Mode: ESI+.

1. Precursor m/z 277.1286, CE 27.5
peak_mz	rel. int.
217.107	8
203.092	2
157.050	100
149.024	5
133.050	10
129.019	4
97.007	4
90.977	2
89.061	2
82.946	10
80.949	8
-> [M+H]+ of C12H20O7, probably Triethyl citrate, CCOC(=O)CC(O)(CC(=O)OCC)C(=O)OCC. Likely class: Carboxylic acids and derivatives. (p = 0.88). tR 13.5 min.
Fragment ions: 129.019 C5H5O4+; 133.050 C5H9O4+; 149.024 C8H5O3+; 157.050 C7H9O4+; 217.107 C10H17O5+ loss of C2H4O2
Candidates for C12H20O7 [M+H]+, with the chance of each: Triethyl citrate, CCOC(=O)CC(O)(CC(=O)OCC)C(=O)OCC 88%; not listed 12%

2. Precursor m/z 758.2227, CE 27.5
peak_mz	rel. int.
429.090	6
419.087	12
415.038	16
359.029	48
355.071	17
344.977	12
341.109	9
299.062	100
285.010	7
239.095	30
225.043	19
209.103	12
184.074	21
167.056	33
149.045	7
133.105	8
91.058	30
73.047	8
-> Likely siloxane background ion. (p = 0.95). tR 13.5 min.

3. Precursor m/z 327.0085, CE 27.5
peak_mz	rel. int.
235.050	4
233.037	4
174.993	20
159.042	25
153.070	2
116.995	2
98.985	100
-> Tentative composition C9H19Cl3O4P+. tR 13.6 min.

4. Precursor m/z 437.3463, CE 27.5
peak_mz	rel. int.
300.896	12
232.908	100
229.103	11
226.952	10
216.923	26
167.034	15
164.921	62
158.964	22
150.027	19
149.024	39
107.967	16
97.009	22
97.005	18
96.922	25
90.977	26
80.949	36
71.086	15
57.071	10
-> The ion is C26H46NO4+. What was isolated is the M+1 isotope of that ion. tR 13.5 min.

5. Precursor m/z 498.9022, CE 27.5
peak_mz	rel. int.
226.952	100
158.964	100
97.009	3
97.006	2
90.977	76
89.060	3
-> Reads as salt cluster ion (C7H3O10F6Na6+). (p = 0.96). tR 13.6 min.

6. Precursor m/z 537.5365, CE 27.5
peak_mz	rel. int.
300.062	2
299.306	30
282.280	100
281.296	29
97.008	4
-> [M+H]+ of C34H68N2O2; probably N-[2-(hexadecanoylamino)ethyl]hexadecanamide, CCCCCCCCCCCCCCCC(=O)NCCNC(=O)CCCCCCCCCCCCCCC or a near isomer. Likely class: Fatty Acyls. (p = 0.73). tR 13.5 min.
Fragment ions: 281.296 C18H37N2+; 282.280 C18H36NO+; 299.306 C18H39N2O+
Candidates for C34H68N2O2 [M+H]+, with the chance of each: N-[2-(hexadecanoylamino)ethyl]hexadecanamide, CCCCCCCCCCCCCCCC(=O)NCCNC(=O)CCCCCCCCCCCCCCC 73%; 2-hexyl-N-[2-(2-hexyldecanoylamino)ethyl]decanamide, CCCCCCCCC(CCCCCC)C(=O)NCCNC(=O)C(CCCCCC)CCCCCCCC 4%; not listed 23%

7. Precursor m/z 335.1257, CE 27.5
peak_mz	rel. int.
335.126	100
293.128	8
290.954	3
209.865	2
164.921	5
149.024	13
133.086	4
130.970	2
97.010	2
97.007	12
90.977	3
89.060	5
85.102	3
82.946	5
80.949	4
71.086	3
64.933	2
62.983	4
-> The ion is C19H20NaO4+. This ion alone may not settle the call. tR 13.6 min.

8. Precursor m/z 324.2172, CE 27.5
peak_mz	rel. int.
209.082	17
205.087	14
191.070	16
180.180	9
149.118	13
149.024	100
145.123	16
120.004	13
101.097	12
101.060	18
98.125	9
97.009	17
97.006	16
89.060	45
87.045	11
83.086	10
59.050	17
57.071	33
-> Ion C18H30NO4+, likely [M+NH4]+ of C18H26O4; structure open. Likely class: Benzene and substituted derivatives. (p = 0.71). tR 13.5 min.
Fragment ions: 57.071 C4H9+; 59.050 C3H7O+; 83.086 C6H11+; 87.045 C4H7O2+; 101.060 C5H9O2+; 101.097 C6H13O+; 145.123 C8H17O2+; 149.024 C8H5O3+; 149.118 C7H17O3+; 209.082 C11H13O4+
Candidates for C18H26O4 [M+NH4]+, with the chance of each: 2-O-heptyl 1-O-propyl benzene-1,2-dicarboxylate, CCCCCCCOC(=O)c1ccccc1C(=O)OCCC 16%; CCCOC(=O)c1ccccc1C(=O)OC(C(C)C)C(C)C 6%; 4-O-heptyl 1-O-propyl benzene-1,4-dicarboxylate, CCCCCCCOC(=O)c1ccc(C(=O)OCCC)cc1 5%; 3-O-heptyl 1-O-propyl benzene-1,3-dicarboxylate, CCCCCCCOC(=O)c1cccc(C(=O)OCCC)c1 3%; not listed 70%

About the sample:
Source: Homo sapiens
Acquired on: Thermo Q Exactive Orbitrap
Preparation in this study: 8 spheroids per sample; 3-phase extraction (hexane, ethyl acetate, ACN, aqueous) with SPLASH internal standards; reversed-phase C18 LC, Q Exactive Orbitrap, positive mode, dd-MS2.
Sample metadata: material: Adipocyte spheroids; strain: TERT-hWA; method: ACN phase; reversed phase C18; positive mode; time: day 6; treatment: adipogenic differentiation cocktail; extract: ACN phase
Data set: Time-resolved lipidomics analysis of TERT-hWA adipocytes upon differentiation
